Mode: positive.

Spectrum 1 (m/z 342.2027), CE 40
85.0286:111[C4H5O2+] 95.0606:948[C5H7N2+] 112.0872:764[C5H10N3+] 114.0663:32 139.0391:33 166.0867:61[C9H12NO2+] 192.1498:210[C11H18N3+] 208.0283:42 210.1603:999[C11H20N3O+] 237.0761:125
Ion formula probably C16H28N3O5+. A better scan would help confirm this.

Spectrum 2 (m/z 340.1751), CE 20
60.0808:44[C3H10N+] 85.0285:58[C4H5O2+] 114.0658:17 137.0597:84[C8H9O2+] 163.0754:22[C10H11O2+] 164.0784:28 165.0545:25[C9H9O3+] 178.2270:29 179.0704:309[C10H11O3+] 185.0218:20 197.0805:26[C10H13O4+] 252.0409:18 281.1019:117[C14H17O6+ (loss of C3H9N)] 296.0670:43 340.1755:999[C17H26NO6+ precursor]
Likely formula C17H25NO6 ([M+H]+, ion C17H26NO6+).

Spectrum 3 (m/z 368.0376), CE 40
122.0603:69[C7H8NO+] 123.0682:212[C7H9NO+•] 135.0556:692[C7H7N2O+] 140.0709:41[C7H10NO2+] 154.0324:999[C7H8NOS+] 185.0125:30 192.1021:72[C11H14NO2+] 247.0281:39 254.0925:82[C14H12N3O2+] 255.1006:312[C14H13N3O2+•] 265.0387:120 283.0493:57 288.0805:272[C14H14N3O2S+ (loss of SO3)]
Ion formula probably C14H14N3O5S2+.

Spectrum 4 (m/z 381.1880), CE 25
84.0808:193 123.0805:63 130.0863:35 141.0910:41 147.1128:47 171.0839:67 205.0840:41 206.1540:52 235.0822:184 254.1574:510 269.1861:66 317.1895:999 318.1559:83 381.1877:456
Ranked ion formulas (unconfirmed): C16H33N2O4S2+, score 0.56. If right, neutral C16H32N2O4S2, [M+H]+. If C16H33N2O4S2+: fragment formulas: 318.1559 C15H28NO2S2+, 317.1895 C15H29N2O3S+, 269.1861 C14H25N2O3+, 254.1574 C14H24NOS+, 235.0822 C10H19O2S2+, 206.1540 C13H20NO+, 205.0840 C8H17N2S2+, 171.0839 C9H15OS+, 147.1128 C6H15N2O2+, 141.0910 C8H13O2+, 123.0805 C8H11O+, 84.0808 C5H10N+. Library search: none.

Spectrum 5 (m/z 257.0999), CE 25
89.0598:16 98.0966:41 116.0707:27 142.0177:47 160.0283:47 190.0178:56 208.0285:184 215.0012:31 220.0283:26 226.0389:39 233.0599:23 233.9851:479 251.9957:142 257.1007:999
Low-mass fragments fit 116.0707 C5H10NO2+, 98.0966 C6H12N+. No formula scored well. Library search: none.

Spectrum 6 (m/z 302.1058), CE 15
143.1180:44 171.1129:35 204.1384:65[C13H18NO+ (loss of H2O4S)] 284.0952:860[C13H18NO4S+ (loss of H2O)] 285.1805:28 302.1056:999[C13H20NO5S+ precursor]
Likely formula C13H19NO5S ([M+H]+, ion C13H20NO5S+). A better scan would help confirm this.

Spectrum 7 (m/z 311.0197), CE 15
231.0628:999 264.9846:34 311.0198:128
Mass differences fit SO3 to 231.0628. Ranked ion formulas (unconfirmed): C11H12NaO7S+, score 0.29. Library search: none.

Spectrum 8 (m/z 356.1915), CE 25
59.0488:57[C3H7O+] 62.0597:82 72.0806:302 86.0960:60 87.0437:118[C4H7O2+] 90.0910:56 103.0388:999[C4H7O3+] 103.0751:197[C5H11O2+] 130.0495:82 146.0598:692 147.0648:94 163.0864:108 169.0603:69 174.0136:582 180.0652:99[C9H10NO3+] 180.1017:790[C10H14NO2+] 181.0840:189 191.0912:83[C8H15O5+] 192.9634:70 195.1013:82[C11H15O3+] 207.1228:75[C9H19O5+] 208.0424:111 210.0220:59 228.0067:71 234.0211:123 235.1174:102[C10H19O6+] 238.9691:47 253.9841:263 265.1283:241[C11H21O7+ (loss of C3H9NO2)] 274.0396:124 275.0478:162 276.0507:73 293.0571:89 311.1337:48[C12H23O9+ (loss of C2H7N)] 311.2944:155 313.0597:164
The ion is C14H30NO9+. Class: Carboxylic acids and derivatives. A better scan would help confirm this.

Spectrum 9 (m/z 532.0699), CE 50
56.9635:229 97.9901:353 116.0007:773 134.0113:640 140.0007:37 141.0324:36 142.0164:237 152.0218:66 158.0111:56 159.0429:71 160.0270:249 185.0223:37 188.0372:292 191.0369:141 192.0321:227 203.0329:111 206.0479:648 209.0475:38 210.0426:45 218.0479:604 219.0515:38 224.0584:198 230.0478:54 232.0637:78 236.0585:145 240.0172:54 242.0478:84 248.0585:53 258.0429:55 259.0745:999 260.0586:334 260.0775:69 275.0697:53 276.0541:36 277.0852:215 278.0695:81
No formula scored well. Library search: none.

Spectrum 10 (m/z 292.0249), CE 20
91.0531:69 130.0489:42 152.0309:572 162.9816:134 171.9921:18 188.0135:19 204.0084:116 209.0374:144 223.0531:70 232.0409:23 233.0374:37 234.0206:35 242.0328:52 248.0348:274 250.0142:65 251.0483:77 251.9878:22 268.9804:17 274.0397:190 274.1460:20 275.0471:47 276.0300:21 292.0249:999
Mass differences fit C2H2O to 250.0142, CO2 to 248.0348, C5H7NO3 to 162.9816. No formula scored well. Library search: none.

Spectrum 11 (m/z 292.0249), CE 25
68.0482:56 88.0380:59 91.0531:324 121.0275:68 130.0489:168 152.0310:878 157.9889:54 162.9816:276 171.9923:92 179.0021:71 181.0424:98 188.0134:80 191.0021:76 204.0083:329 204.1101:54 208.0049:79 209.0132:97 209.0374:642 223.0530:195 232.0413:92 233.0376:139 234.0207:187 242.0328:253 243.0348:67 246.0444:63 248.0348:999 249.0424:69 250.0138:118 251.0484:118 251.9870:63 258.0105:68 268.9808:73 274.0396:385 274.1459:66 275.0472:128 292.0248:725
Mass differences fit C2H2O to 250.0138, CO2 to 248.0348, C5H7NO3 to 162.9816. No formula scored well. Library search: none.

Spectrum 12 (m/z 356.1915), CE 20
59.0487:39 62.0596:66 72.0803:59 86.0960:60 87.0437:55[C4H7O2+] 103.0386:709[C4H7O3+] 103.0751:135[C5H11O2+] 114.0657:53 119.0699:51[C5H11O3+] 130.0494:39 146.0597:999 147.0650:96 163.0862:45 174.0134:233 180.0649:43[C9H10NO3+] 180.1016:982[C10H14NO2+] 181.0841:135 181.1051:76 191.0911:130[C8H15O5+] 192.9636:39 207.1226:54[C9H19O5+] 209.1019:39 234.0209:47 235.1173:163[C10H19O6+] 253.9842:107 265.1281:626[C11H21O7+ (loss of C3H9NO2)] 266.1315:50 274.0400:80 275.0474:140 276.0502:66 293.0583:63 294.0618:39 311.1335:225[C12H23O9+ (loss of C2H7N)] 311.2943:38 313.0604:38 356.1892:252[C14H30NO9+ precursor]
The ion is C14H30NO9+. Class: Carboxylic acids and derivatives. A better scan would help confirm this.

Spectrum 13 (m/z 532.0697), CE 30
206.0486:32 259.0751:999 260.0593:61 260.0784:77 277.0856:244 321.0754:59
Ranked ion formulas (unconfirmed): C19H22N3O11S2+, score 0.24. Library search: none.

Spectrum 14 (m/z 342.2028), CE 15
166.0867:34 210.1604:856[C11H20N3O+] 275.0704:35 301.0694:31 315.0642:36 319.0601:37 342.2029:999[C16H28N3O5+ precursor]
Likely formula C16H27N3O5 ([M+H]+, ion C16H28N3O5+).

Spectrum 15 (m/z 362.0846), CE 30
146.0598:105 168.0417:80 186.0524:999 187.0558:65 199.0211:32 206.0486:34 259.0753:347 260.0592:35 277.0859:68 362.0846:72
Mass differences fit C6H8O6 to 186.0524. Low-mass fragments fit 146.0598 C9H8NO+. Ranked ion formulas (unconfirmed): C13H20N3O5S2+, score 0.08. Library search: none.

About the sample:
Species named by the depositors: Homo sapiens
Title: Recurrent unidentified spectra of human urine (consensus spectra)
